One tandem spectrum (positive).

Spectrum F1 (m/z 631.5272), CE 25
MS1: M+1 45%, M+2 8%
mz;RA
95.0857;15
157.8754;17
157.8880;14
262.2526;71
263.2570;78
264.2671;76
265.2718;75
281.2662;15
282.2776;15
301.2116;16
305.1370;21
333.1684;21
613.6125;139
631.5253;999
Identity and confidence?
Tentative composition C38H72NaO5+. Retention 749 s.

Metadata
Organism: Mus musculus
MS platform: Thermo Q Exactive Plus Orbitrap
Study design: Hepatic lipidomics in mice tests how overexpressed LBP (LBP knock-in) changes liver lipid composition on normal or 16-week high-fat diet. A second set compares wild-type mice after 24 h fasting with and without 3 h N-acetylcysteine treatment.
Genotype: wild type
Time: 3 h NAC
Treatment: 24 h fasting then N-acetylcysteine
Material: liver
Method: positive mode, reversed phase C18
Dataset: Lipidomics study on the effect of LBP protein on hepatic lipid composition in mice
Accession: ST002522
